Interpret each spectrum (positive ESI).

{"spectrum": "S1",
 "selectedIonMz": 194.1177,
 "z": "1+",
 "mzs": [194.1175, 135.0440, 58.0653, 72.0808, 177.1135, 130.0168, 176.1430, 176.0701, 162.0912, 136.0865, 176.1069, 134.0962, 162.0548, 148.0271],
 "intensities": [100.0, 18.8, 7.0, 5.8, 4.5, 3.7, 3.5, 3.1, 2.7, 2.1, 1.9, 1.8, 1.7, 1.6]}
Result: Likely formula C11H15NO2 ([M+H]+, ion C11H16NO2+). Elutes at 157 s.
Peaks:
194.1175 C11H16NO2+ precursor
176.1069 C11H14NO+ (H2O lost)
162.0912 C10H12NO+ (CH4O lost)
135.0440 C8H7O2+ (C3H9N lost)
134.0962 C9H12N+ (C2H4O2 lost)
72.0808 C4H10N+
58.0653 C3H8N+

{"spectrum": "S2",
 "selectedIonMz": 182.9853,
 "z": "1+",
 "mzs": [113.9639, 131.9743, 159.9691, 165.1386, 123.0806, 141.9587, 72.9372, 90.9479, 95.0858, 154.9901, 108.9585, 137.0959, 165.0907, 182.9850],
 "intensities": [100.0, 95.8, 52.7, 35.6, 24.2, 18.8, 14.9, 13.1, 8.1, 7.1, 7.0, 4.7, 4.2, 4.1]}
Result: Reads as inorganic or metal-containing ion. This scan alone may not settle the call. Elutes at 155 s.

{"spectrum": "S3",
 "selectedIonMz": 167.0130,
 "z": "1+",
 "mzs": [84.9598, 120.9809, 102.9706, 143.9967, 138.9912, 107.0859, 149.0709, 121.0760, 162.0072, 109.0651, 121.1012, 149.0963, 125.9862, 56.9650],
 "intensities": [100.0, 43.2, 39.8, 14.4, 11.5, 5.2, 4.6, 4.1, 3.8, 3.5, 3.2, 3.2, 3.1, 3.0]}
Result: Reads as inorganic or metal-containing ion. Elutes at 164 s.

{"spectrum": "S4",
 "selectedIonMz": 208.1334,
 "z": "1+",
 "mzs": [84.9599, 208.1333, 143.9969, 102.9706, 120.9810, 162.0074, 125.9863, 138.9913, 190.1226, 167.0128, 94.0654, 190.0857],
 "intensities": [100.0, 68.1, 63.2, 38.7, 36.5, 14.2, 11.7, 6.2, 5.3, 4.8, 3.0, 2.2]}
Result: Best ion formula, uncertain: C12H18NO2+. Another ion of the same compound would help confirm this. Much of the strong signal is not assigned to this ion. Elutes at 173 s.

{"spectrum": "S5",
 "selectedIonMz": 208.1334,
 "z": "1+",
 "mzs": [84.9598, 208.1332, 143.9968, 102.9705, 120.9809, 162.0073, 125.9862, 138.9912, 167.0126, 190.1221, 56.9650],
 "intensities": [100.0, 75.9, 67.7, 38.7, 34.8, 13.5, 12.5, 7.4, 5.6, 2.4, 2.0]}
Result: Best ion formula, uncertain: C12H18NO2+. Much of the strong signal is not assigned to this ion. Elutes at 192 s.

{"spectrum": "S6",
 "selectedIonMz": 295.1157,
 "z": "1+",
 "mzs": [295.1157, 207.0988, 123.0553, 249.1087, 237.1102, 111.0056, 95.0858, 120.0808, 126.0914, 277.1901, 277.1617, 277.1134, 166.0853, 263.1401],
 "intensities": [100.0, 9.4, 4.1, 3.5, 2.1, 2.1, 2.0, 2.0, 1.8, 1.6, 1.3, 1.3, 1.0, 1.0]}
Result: Low-mass fragments fit 126.0914 C7H12NO+, 123.0553 C6H7N2O+, 120.0808 C8H10N+, 95.0858 C7H11+. Often a marker: 120.0808 (phenylalanine immonium); isomers are possible. Elutes at 203 s.

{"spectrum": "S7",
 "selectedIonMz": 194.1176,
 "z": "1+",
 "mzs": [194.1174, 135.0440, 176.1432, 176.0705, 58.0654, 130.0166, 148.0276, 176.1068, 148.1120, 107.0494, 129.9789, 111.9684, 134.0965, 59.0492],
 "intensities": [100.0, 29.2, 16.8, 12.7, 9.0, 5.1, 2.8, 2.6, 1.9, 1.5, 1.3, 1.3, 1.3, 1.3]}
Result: Likely formula C11H15NO2 ([M+H]+, ion C11H16NO2+). Elutes at 177 s.
Peaks:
194.1174 C11H16NO2+ precursor
176.1068 C11H14NO+ (H2O lost)
148.1120 C10H14N+ (CH2O2 lost)
135.0440 C8H7O2+ (C3H9N lost)
134.0965 C9H12N+ (C2H4O2 lost)
107.0494 C7H7O+ (C4H9NO lost)
59.0492 C3H7O+
58.0654 C3H8N+

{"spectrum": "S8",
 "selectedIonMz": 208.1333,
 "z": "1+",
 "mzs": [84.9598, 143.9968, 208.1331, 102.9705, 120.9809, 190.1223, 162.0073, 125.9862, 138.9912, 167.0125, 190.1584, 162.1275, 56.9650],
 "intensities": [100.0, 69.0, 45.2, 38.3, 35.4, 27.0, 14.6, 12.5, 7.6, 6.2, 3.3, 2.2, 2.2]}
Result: Best ion formula, uncertain: C12H18NO2+. This spectrum alone may not be enough to confirm it. Much of the strong signal is not assigned to this ion. Elutes at 202 s.

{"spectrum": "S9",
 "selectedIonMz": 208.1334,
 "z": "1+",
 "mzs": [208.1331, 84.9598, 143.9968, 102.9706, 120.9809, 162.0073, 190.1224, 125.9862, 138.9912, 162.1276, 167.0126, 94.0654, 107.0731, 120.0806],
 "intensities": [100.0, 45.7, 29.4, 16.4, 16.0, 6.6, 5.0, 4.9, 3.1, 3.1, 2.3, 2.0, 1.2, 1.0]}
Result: Best ion formula, uncertain: C12H18NO2+. Another ion of the same compound would help confirm this. Much of the strong signal is not assigned to this ion. Elutes at 167 s.

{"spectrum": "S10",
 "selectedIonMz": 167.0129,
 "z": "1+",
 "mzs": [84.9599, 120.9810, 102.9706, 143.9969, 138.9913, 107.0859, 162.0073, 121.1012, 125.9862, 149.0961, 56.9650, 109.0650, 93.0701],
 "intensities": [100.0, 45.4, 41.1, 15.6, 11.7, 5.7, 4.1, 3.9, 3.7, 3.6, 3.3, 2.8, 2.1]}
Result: Reads as inorganic or metal-containing ion. Elutes at 183 s.

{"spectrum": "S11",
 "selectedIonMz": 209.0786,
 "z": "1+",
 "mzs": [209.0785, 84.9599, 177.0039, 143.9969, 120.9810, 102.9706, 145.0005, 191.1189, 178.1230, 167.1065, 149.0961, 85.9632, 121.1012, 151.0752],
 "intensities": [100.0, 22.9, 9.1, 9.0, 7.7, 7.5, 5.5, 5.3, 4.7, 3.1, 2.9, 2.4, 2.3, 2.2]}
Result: Composition C9H14NaO4+; not identified further. Another ion of the same compound would help confirm this. Elutes at 216 s.

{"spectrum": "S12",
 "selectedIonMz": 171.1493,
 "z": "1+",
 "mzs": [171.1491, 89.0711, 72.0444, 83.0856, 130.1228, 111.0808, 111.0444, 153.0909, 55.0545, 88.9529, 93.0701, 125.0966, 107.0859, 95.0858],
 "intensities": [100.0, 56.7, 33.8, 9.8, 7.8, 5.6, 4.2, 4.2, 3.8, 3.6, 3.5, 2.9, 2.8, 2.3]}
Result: [M+H]+ of C9H18N2O; a weak lead is 3-Cyclohexyl-1,1-dimethylurea, CN(C)C(=O)NC1CCCCC1 or something close to it. Elutes at 160 s.
Peaks:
171.1491 C9H19N2O+ precursor
130.1228 C7H16NO+ (C2H3N lost)
111.0808 C7H11O+ (C2H8N2 lost)
107.0859 C8H11+ (CH8N2O lost)
95.0858 C7H11+ (C2H8N2O lost)
93.0701 C7H9+ (C2H10N2O lost)
89.0711 C3H9N2O+ (C6H10 lost)
83.0856 C6H11+ (C3H8N2O lost)
72.0444 C3H6NO+ (C6H13N lost)
55.0545 C4H7+
Chance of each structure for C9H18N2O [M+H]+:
3-Cyclohexyl-1,1-dimethylurea, CN(C)C(=O)NC1CCCCC1, p=0.31
something else, p=0.69

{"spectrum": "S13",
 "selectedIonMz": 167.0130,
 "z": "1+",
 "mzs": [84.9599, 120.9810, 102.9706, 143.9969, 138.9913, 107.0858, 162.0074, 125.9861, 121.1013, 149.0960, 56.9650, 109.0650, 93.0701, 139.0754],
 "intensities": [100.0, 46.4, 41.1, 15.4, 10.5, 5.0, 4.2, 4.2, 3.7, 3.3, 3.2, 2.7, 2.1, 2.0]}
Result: Reads as inorganic or metal-containing ion. Elutes at 171 s.

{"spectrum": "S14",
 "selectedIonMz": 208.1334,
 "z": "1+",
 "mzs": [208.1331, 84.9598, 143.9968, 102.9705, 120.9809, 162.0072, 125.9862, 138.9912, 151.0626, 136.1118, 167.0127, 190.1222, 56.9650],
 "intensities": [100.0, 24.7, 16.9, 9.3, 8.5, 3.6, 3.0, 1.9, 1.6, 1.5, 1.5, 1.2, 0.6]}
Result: Best ion formula, uncertain: C12H18NO2+. This spectrum alone may not be enough to confirm it. Elutes at 185 s.

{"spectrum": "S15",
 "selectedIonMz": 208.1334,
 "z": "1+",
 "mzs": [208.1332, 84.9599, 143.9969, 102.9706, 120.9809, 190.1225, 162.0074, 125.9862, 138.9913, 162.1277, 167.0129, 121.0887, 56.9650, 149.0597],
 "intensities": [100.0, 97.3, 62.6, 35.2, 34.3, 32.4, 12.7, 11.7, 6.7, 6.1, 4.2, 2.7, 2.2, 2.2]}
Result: Best ion formula, uncertain: C12H18NO2+. Another ion of the same compound would help confirm this. Much of the strong signal is not assigned to this ion. Elutes at 161 s.

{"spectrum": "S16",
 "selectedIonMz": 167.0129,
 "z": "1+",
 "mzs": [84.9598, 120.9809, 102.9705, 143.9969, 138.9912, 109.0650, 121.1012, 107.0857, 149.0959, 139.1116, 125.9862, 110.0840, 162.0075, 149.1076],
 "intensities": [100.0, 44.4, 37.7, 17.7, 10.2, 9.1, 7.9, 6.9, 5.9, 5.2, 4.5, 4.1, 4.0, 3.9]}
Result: Reads as inorganic or metal-containing ion. Elutes at 224 s.

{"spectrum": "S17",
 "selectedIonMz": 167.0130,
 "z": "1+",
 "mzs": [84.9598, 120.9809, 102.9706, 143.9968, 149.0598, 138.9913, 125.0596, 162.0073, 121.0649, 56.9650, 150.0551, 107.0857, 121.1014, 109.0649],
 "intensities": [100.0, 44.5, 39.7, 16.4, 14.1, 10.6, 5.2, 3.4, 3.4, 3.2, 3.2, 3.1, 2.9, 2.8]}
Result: Reads as inorganic or metal-containing ion. Elutes at 158 s.

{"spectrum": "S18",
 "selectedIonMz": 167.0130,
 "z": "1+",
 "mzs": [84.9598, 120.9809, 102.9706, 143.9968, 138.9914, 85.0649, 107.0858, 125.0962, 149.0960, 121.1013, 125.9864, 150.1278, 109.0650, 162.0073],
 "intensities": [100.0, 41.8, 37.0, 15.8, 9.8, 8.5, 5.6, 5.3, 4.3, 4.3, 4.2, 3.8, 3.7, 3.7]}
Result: Reads as inorganic or metal-containing ion. Elutes at 195 s.

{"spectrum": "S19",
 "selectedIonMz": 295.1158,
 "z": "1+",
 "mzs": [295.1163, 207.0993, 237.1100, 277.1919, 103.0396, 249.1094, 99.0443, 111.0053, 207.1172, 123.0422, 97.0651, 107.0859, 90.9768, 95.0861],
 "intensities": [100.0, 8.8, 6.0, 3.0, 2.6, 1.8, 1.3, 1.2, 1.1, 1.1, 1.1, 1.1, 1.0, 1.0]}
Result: Best ion formula, uncertain: C13H20NaO6+. Elutes at 225 s.
Peaks:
295.1163 C13H20NaO6+ precursor
249.1094 C12H18NaO4+ (CH2O2 lost)
237.1100 C11H18NaO4+ (C2H2O2 lost)
207.0993 C10H16NaO3+ (C3H4O3 lost)
123.0422 C5H8NaO2+
111.0053 C3H4NaO3+
107.0859 C8H11+
103.0396 C4H7O3+
99.0443 C5H7O2+
97.0651 C6H9O+
95.0861 C7H11+

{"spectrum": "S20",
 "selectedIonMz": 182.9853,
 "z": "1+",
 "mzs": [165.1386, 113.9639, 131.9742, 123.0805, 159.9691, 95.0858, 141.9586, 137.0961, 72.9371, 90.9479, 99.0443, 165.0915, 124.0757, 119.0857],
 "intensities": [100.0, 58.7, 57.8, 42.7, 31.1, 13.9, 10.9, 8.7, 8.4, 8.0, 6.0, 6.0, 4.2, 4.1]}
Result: Reads as inorganic or metal-containing ion. Elutes at 171 s.

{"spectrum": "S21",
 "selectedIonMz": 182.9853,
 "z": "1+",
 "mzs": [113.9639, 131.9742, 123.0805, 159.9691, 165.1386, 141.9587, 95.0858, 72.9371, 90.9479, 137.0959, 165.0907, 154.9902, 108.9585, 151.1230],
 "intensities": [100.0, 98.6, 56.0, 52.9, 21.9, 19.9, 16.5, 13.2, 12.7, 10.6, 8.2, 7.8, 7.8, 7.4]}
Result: Reads as inorganic or metal-containing ion. Elutes at 165 s.

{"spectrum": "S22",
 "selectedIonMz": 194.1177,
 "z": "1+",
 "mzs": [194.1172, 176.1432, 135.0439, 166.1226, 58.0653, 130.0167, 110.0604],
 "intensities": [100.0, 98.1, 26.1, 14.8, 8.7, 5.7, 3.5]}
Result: Likely formula C11H15NO2 ([M+H]+, ion C11H16NO2+). Elutes at 222 s.

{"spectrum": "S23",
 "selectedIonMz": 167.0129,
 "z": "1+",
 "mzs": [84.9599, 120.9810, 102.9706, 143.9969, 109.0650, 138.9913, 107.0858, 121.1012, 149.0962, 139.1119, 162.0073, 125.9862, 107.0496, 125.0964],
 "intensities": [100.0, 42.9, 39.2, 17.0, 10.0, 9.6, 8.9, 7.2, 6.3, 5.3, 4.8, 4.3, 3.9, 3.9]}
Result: Reads as inorganic or metal-containing ion. Elutes at 229 s.

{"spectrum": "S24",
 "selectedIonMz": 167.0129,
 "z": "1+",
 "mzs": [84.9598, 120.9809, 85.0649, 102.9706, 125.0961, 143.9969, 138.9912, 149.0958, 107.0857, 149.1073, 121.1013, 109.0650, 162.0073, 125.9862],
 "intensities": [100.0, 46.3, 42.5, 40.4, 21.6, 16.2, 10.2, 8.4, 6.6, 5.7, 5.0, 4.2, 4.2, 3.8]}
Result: Reads as inorganic or metal-containing ion. Elutes at 189 s.

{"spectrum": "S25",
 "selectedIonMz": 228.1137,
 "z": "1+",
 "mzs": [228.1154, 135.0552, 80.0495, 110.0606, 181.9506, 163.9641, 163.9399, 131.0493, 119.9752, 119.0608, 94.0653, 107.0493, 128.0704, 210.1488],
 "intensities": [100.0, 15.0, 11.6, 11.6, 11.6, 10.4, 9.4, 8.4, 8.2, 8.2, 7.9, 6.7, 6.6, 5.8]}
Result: Candidate ion formulas, none certain: C13H14N3O+ (score 0.84, explains 52%). The first would be C13H13N3O as [M+H]+. Under C13H14N3O+: peaks explained: 135.0552 C7H7N2O+, 131.0493 C9H7O+, 119.0608 C7H7N2+, 110.0606 C6H8NO+, 107.0493 C7H7O+, 94.0653 C6H8N+, 80.0495 C5H6N+. Elutes at 174 s.

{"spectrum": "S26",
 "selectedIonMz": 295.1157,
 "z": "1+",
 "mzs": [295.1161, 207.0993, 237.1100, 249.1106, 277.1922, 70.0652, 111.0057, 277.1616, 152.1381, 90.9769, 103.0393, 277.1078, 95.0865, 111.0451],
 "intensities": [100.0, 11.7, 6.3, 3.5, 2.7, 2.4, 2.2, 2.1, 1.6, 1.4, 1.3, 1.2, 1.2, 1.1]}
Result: Precursor loses CH2O2 to 249.1106. Low-mass fragments fit 103.0393 C4H7O3+, 70.0652 C4H8N+. Often a marker: 70.0652 (proline immonium); isomers are possible. Elutes at 219 s.

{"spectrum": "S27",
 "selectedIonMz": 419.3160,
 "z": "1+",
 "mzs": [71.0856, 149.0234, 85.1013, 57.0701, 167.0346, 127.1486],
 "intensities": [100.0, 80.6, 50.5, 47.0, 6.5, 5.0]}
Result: Likely formula C26H42O4 ([M+H]+, ion C26H43O4+). Class: Benzene and substituted derivatives. Elutes at 157 s.
Peaks:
167.0346 C8H7O4+
149.0234 C8H5O3+
127.1486 C9H19+
85.1013 C6H13+
71.0856 C5H11+
57.0701 C4H9+
Chance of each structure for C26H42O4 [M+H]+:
Diisononyl phthalate, CC(C)CCCCCCOC(=O)c1ccccc1C(=O)OCCCCCCC(C)C, p=0.30
Bis(3,5,5-trimethylhexyl) phthalate, CC(CCOC(=O)c1ccccc1C(=O)OCCC(C)CC(C)(C)C)CC(C)(C)C, p=0.05
bis(2,4-dimethylheptyl) benzene-1,2-dicarboxylate, CCCC(C)CC(C)COC(=O)c1ccccc1C(=O)OCC(C)CC(C)CCC, p=0.03
something else, p=0.62

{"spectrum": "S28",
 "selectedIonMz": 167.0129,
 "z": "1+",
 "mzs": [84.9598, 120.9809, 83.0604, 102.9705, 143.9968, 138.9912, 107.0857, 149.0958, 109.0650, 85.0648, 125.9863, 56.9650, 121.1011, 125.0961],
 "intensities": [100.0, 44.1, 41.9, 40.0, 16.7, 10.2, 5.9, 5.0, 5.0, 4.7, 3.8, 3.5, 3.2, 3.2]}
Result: Reads as inorganic or metal-containing ion. Elutes at 201 s.

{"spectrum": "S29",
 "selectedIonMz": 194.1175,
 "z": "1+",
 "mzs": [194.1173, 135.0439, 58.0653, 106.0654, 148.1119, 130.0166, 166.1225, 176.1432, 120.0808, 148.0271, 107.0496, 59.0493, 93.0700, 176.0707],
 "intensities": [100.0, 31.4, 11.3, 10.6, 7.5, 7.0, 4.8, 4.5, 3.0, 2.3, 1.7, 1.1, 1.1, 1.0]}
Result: Likely formula C11H15NO2 ([M+H]+, ion C11H16NO2+). Elutes at 202 s.
Peaks:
194.1173 C11H16NO2+ precursor
166.1225 C10H16NO+ (CO lost)
148.1119 C10H14N+ (CH2O2 lost)
135.0439 C8H7O2+ (C3H9N lost)
120.0808 C8H10N+ (C3H6O2 lost)
107.0496 C7H7O+ (C4H9NO lost)
106.0654 C7H8N+ (C4H8O2 lost)
58.0653 C3H8N+
Chance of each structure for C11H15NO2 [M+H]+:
2-phenyl-2-(propylamino)acetic acid, CCCNC(C(=O)O)c1ccccc1, p=0.14
2-phenyl-2-(propan-2-ylamino)acetic acid, CC(C)NC(C(=O)O)c1ccccc1, p=0.09
something else, p=0.77

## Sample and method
Listed for the study as a whole: environmental samples, Synechococcus
Acquired on: Q Exactive
This injection: material: Synechococcus algae extract only; method: positive mode, Q Exactive, MS2 DDA
Dataset: DOM LCMS Interlab Ring Trial - Lab 2
Tags: Interlab DOM LCMS ring trial
MassIVE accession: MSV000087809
